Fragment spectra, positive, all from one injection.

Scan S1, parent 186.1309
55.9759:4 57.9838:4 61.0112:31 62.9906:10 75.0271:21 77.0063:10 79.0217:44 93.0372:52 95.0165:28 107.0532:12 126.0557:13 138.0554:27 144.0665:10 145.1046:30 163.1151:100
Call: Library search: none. Formula: undetermined. Observed at 3.3 min.

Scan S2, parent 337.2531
75.8996:4 79.0552:6[C6H7+] 85.0291:20 86.0323:9 91.0547:5[C7H7+] 93.0703:8[C7H9+] 95.0861:5[C7H11+] 107.0861:6[C8H11+] 121.1015:5[C9H13+] 133.1017:6[C10H13+] 147.1170:6[C11H15+] 147.9232:5 157.1014:5[C12H13+] 173.1334:6[C13H17+] 209.1333:17[C16H17+] 213.1645:8[C16H21+] 223.1489:8[C17H19+] 225.1635:12 227.1414:8 227.1818:6 229.1590:6[C16H21O+] 237.1644:8[C18H21+] 241.1597:7[C17H21O+ loss of C7H12] 255.1774:6 257.9404:6 279.2124:6[C21H27+ loss of C3H6O] 319.2432:30[C24H31+ loss of H2O] 337.2536:100[C24H33O+ precursor]
Call: Best ion formula, uncertain: C24H33O+. (p = 0.55). Observed at 3.5 min.

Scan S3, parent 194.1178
58.0660:16[C3H8N+] 72.9859:2 74.9097:1 82.0027:2 83.0475:2 107.0495:2[C7H7O+ loss of C4H9NO] 111.9687:2 135.0443:54[C8H7O2+ loss of C3H9N] 188.9249:3 194.1178:100[C11H16NO2+ precursor]
Call: [M]+ of C11H16NO2; best candidate, uncertain: (4-carboxyphenyl)methyl-trimethylazanium, C[N+](C)(C)Cc1ccc(C(=O)O)cc1. (p = 0.58). Observed at 5.1 min.
Chance of each structure for C11H16NO2 [M]+: (4-carboxyphenyl)methyl-trimethylazanium, C[N+](C)(C)Cc1ccc(C(=O)O)cc1: 58% | (3-carboxyphenyl)methyl-trimethylazanium, C[N+](C)(C)Cc1cccc(C(=O)O)c1: 6% | none of these: 36%

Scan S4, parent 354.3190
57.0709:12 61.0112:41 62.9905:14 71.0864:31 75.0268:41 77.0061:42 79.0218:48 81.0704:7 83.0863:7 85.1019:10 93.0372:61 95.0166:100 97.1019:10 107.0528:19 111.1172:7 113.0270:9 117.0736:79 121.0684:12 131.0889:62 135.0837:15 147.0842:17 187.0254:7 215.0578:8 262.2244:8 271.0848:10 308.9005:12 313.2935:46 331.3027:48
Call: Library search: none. Formula: undetermined. By mass alone: 111.1172 C8H15+, 97.1019 C7H13+, 85.1019 C6H13+, 83.0863 C6H11+, 81.0704 C6H9+, 71.0864 C5H11+. Observed at 5.9 min.

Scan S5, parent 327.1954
50.0023:4 57.0707:5[C4H9+] 81.0710:7[C6H9+] 85.9617:4 90.8821:5 93.0708:8[C7H9+] 94.1286:5 95.0164:31 95.0864:8[C7H11+] 211.1141:5 221.1182:11[C13H17O3+] 233.1178:9[C14H17O3+ loss of C7H10] 253.1220:12 271.1342:8[C17H19O3+ loss of C4H8] 285.1499:11[C18H21O3+ loss of C3H6] 299.1991:7 309.1858:19[C21H25O2+ loss of H2O] 312.1729:15[C20H24O3+•] 327.1967:100[C21H27O3+ precursor]
Call: Composition C21H27O3+; not identified further. (p = 0.90). Observed at 5.1 min.
Chance of each structure: Formebolone, CC12C=C(C=O)C(=O)C=C1CCC1C2C(O)CC2(C)C1CCC2(C)O as [M+H-H2O]+: 30% | CC(C)(C)C1CCC(CC2=C(O)c3ccccc3C(=O)C2=O)CC1 as [M+H]+: 19% | none of these: 51%

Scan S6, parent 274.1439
69.0706:4[C5H9+] 84.0815:5[C5H10N+] 86.0971:18[C5H12N+] 112.0762:9[C6H10NO+] 115.0545:3 123.0444:12[C7H7O2+] 133.0650:5[C9H9O+] 143.0493:3 147.0443:10[C9H7O2+] 151.0995:3 152.1072:10[C9H14NO+] 161.0599:12[C10H9O2+] 171.0442:8[C11H7O2+] 189.0549:100[C11H9O3+ loss of C5H11N] 274.1440:93[C16H20NO3+ precursor]
Call: [M+H]+ of C16H19NO3; best candidate, uncertain: O=C(C=CC=Cc1ccc(O)c(O)c1)N1CCCCC1. (p = 0.66). Observed at 3.6 min.
Chance of each structure for C16H19NO3 [M+H]+: O=C(C=CC=Cc1ccc(O)c(O)c1)N1CCCCC1: 66% | none of these: 34%

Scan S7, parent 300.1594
67.0549:2 67.9266:1 69.0707:29[C5H9+] 84.0816:9[C5H10N+] 85.0654:2 86.0971:14[C5H12N+] 109.1015:2 112.0762:100[C6H10NO+] 121.1018:1 131.0497:5[C9H7O+] 138.0920:2 141.0700:16[C11H9+] 149.0599:6[C9H9O2+] 152.1073:3 159.1178:1 164.1073:11[C10H14NO+] 169.0651:50[C12H9O+] 173.0601:6[C11H9O2+] 187.0758:17[C12H11O2+] 190.1224:2 197.0602:17[C13H9O2+] 215.0707:49[C13H11O3+ loss of C5H11N] 281.2260:2 282.2281:2 300.1598:31[C18H22NO3+ precursor]
Call: [M+H]+ of C18H21NO3; best candidate, uncertain: O=C(C=CC=CC=Cc1ccc(O)c(O)c1)N1CCCCC1. (p = 0.55). Observed at 4.2 min.
Chance of each structure for C18H21NO3 [M+H]+: O=C(C=CC=CC=Cc1ccc(O)c(O)c1)N1CCCCC1: 55% | none of these: 45%

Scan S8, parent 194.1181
58.0660:12[C3H8N+] 67.9927:1 70.0662:1 84.0813:2 107.0499:2[C7H7O+ loss of C4H9NO] 113.9639:6 131.9745:3 135.0443:42[C8H7O2+ loss of C3H9N] 170.9139:5 176.0710:2 188.9247:22 194.1178:100[C11H16NO2+ precursor]
Call: [M]+ of C11H16NO2; best candidate, uncertain: (4-carboxyphenyl)methyl-trimethylazanium, C[N+](C)(C)Cc1ccc(C(=O)O)cc1. (p = 0.67). Observed at 0.7 min.
Chance of each structure for C11H16NO2 [M]+: (4-carboxyphenyl)methyl-trimethylazanium, C[N+](C)(C)Cc1ccc(C(=O)O)cc1: 67% | (3-carboxyphenyl)methyl-trimethylazanium, C[N+](C)(C)Cc1cccc(C(=O)O)c1: 3% | none of these: 30%

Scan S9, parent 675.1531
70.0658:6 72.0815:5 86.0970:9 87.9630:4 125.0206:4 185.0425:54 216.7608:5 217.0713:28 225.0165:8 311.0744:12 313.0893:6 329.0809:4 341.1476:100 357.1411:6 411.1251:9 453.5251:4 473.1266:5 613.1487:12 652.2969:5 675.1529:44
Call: Composition C29H32NaO17+; not identified further. Another ion of the same compound would help confirm this. Observed at 3.2 min.

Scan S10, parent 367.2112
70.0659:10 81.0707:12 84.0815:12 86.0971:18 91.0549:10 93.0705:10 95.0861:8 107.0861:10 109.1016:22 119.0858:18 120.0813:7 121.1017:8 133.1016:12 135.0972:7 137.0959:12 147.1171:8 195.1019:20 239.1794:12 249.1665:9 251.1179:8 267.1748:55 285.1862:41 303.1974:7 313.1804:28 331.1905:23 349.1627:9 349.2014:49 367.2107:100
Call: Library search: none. Formula: undetermined. Losses from the precursor: H2O to 349.2014, 2 H2O to 331.1905, 3 H2O to 313.1804. By mass alone: 147.1171 C11H15+, 133.1016 C10H13+, 121.1017 C9H13+, 120.0813 C8H10N+, 119.0858 C9H11+, 109.1016 C8H13+, 107.0861 C8H11+, 95.0861 C7H11+, 93.0705 C7H9+, 91.0549 C7H7+, 86.0971 C5H12N+, 84.0815 C5H10N+, 81.0707 C6H9+, 70.0659 C4H8N+. Commonly read as 91.0549 (benzyl or tropylium), 86.0971 (leucine or isoleucine immonium), 84.0815 (lysine or pipecolate immonium), though other structures fit. Observed at 2.8 min.

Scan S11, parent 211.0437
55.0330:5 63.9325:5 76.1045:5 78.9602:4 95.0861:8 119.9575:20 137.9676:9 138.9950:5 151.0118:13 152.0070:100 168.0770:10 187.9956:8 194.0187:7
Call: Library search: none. Ranked ion formulas (unconfirmed): C6H16BrN2O+ 0.12. Observed at 5.7 min.

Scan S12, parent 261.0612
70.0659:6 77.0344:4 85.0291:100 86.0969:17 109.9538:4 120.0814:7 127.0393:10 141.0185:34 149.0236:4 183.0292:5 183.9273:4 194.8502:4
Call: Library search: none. Formula: undetermined. Losses from the precursor: C6H8O6 to 85.0291. By mass alone: 127.0393 C6H7O3+, 85.0291 C4H5O2+, 70.0659 C4H8N+. Observed at 2.9 min.

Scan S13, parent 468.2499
84.0815:1 86.0975:2 110.0718:9[C5H8N3+] 119.1425:1 120.0816:3 121.0894:2 124.0769:1 156.0771:13[C6H10N3O2+] 166.0869:1 225.1399:1 251.8778:1 270.1384:1 271.1447:3 283.1440:2 285.1606:17[C17H21N2O2+] 285.1906:2 343.1658:19[C19H23N2O4+] 344.1735:100[C19H24N2O4+•] 405.3237:1 468.2507:27[C26H34N3O5+ precursor]
Call: Best ion formula, uncertain: C26H34N3O5+. Possibly formed in the source. (p = 0.58). Observed at 3.1 min.

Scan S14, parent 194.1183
58.0660:15[C3H8N+] 107.0497:3[C7H7O+ loss of C4H9NO] 108.9292:1 135.0443:57[C8H7O2+ loss of C3H9N] 151.0385:1 153.0537:1 168.8284:2 170.9147:2 188.9247:6 194.1179:100[C11H16NO2+ precursor]
Call: [M]+ of C11H16NO2; best candidate, uncertain: (4-carboxyphenyl)methyl-trimethylazanium, C[N+](C)(C)Cc1ccc(C(=O)O)cc1. (p = 0.57). Observed at 1.9 min.
Chance of each structure for C11H16NO2 [M]+: (4-carboxyphenyl)methyl-trimethylazanium, C[N+](C)(C)Cc1ccc(C(=O)O)cc1: 57% | (3-carboxyphenyl)methyl-trimethylazanium, C[N+](C)(C)Cc1cccc(C(=O)O)c1: 6% | none of these: 37%

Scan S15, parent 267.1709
72.0816:80[C4H10N+] 73.0656:1 74.0606:3 89.1082:3 114.0919:2 137.0599:62[C8H9O2+] 166.0865:1 179.0706:24[C10H11O3+ loss of C4H12N2] 208.0969:1 250.1441:100[C14H20NO3+ loss of NH3] 267.1706:67[C14H23N2O3+ precursor]
Call: [M+H]+ of C14H22N2O3, probably COc1cc(CCC(=O)NCCCCN)ccc1O. (p = 0.77). Observed at 1.0 min.
Chance of each structure for C14H22N2O3 [M+H]+: COc1cc(CCC(=O)NCCCCN)ccc1O: 77% | none of these: 23%

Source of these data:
Organism: Homo sapiens
Mass spectrometer: Q Exactive
Material: feces
Time: visit T1
Extract: methanol-water (1:1)
Clinical group: rheumatoid arthritis
Method: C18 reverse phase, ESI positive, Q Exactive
Treatment: anti-inflammatory diet
Study: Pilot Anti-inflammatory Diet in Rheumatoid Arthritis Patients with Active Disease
Tags: rheumatoid arthritis, diet
